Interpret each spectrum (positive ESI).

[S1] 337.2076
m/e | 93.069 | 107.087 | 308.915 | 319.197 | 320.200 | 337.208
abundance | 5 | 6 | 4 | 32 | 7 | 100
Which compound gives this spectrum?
Best ion formula, uncertain: C19H30ClN2O+. This scan alone may not settle the call. Confidence 0.54. Observed at 6.9 min.
Ranked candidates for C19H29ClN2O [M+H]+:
- CN1CCN(CC(c2cccc(Cl)c2)C2(O)CCCCC2)CC1, p=23%
- something else, p=77%
Peak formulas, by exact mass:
- 93.069 C7H9+
- 107.087 C8H11+
- 319.197 C19H28ClN2+ (H2O lost)
- 337.208 precursor

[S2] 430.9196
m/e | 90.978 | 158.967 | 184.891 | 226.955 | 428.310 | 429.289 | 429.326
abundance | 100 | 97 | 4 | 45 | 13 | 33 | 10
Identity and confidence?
Likely salt cluster ion: C6H6O12Na7+. Confidence 0.84. Observed at 10.9 min.

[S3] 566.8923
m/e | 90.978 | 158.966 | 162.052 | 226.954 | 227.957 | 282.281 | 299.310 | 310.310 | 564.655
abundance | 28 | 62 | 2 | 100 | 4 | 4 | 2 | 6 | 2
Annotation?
Likely inorganic or metal-containing ion. Confidence 0.80. Observed at 11.4 min.

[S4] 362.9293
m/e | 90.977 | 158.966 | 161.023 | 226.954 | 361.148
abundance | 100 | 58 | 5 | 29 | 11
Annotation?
Likely inorganic or metal-containing ion. Confidence 0.80. Observed at 11.4 min.

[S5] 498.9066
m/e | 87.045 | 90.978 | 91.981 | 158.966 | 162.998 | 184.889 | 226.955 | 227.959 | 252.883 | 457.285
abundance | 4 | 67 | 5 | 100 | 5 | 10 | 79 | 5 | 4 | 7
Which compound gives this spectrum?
Likely salt cluster ion: C7H3O10F6Na6+. Confidence 0.96. Observed at 11.1 min.

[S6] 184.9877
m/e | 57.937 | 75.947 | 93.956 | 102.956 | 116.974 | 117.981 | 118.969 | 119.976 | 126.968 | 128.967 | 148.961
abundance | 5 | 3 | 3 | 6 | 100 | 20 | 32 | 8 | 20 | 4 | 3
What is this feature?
Likely inorganic or metal-containing ion. Confidence 0.80. Observed at 11.4 min.

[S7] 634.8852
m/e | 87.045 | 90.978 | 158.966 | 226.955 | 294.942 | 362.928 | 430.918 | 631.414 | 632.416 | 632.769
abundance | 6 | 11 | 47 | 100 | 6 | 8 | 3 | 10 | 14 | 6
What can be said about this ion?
Likely inorganic or metal-containing ion. Confidence 0.80. Observed at 11.2 min.

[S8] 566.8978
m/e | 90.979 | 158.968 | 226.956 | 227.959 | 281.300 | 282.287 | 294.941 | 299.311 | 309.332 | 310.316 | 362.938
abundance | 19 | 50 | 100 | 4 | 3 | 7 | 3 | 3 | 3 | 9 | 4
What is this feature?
Likely inorganic or metal-containing ion. Confidence 0.80. Observed at 10.3 min.

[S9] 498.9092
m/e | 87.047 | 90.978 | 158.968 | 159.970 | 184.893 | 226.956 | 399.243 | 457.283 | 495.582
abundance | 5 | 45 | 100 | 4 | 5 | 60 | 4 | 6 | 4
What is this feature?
Likely salt cluster ion: C7H3O10F6Na6+. Confidence 0.96. Observed at 10.6 min.

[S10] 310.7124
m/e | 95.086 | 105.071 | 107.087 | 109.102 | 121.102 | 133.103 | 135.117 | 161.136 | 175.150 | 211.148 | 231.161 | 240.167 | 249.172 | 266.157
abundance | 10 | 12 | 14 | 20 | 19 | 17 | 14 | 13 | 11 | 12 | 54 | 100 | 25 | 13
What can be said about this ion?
By mass alone: 109.102 C8H13+, 105.071 C8H9+. No formula scored well. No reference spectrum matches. Observed at 7.5 min.

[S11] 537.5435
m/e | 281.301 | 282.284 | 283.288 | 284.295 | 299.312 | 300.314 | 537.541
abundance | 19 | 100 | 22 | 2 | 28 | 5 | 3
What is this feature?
The ion is C34H69N2O2+. Some main peaks are unassigned, so the spectrum may be mixed. Observed at 10.7 min.

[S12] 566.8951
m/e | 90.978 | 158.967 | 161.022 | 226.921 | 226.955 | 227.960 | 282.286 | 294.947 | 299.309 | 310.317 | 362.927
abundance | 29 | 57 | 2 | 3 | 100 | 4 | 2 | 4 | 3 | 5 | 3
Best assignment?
Likely inorganic or metal-containing ion. Confidence 0.80. Observed at 10.9 min.

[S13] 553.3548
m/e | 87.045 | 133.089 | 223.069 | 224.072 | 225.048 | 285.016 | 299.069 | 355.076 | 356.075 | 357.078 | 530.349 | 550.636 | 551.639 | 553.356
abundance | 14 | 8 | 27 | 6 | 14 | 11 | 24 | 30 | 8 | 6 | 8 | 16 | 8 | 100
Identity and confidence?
By mass alone: 87.045 C4H7O2+. No formula scored well. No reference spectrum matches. Observed at 8.4 min.

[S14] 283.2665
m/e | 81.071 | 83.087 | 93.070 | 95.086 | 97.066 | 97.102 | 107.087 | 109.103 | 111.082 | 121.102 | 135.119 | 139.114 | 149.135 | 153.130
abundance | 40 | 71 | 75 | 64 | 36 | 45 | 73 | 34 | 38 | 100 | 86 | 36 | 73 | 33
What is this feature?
Likely formula C18H34O2 ([M+H]+, ion C18H35O2+). Confidence 0.86. Observed at 7.4 min.
Peak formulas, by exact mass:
- 81.071 C6H9+
- 83.087 C6H11+
- 93.070 C7H9+
- 95.086 C7H11+
- 97.066 C6H9O+
- 97.102 C7H13+
- 107.087 C8H11+
- 111.082 C7H11O+
- 121.102 C9H13+

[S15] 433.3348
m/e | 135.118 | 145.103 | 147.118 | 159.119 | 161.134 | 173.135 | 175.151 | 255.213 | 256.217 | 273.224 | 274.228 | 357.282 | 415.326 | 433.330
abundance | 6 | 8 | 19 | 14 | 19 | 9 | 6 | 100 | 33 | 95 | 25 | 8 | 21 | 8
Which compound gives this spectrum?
Tentatively Barbourgenin, CC1C2C(CC3C4CCC5CC(O)CCC5(C)C4CCC32C)OC12CCC(CO)CO2 or a related isomer (C27H44O4, [M+H]+). Confidence 0.50. Observed at 7.4 min.
Peak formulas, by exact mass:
- 135.118 C10H15+
- 145.103 C11H13+
- 147.118 C11H15+
- 161.134 C12H17+
- 255.213 C19H27+
- 273.224 C19H29O+
- 357.282 C24H37O2+ (C3H8O2 lost)
- 415.326 C27H43O3+ (H2O lost)
- 433.330 precursor

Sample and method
Organism: Mus musculus
Mass spectrometer: maXis
Study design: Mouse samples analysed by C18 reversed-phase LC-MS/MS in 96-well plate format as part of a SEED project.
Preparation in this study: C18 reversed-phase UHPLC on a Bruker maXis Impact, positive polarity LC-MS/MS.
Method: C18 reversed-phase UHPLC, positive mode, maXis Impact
Project: SEED - select analysis files
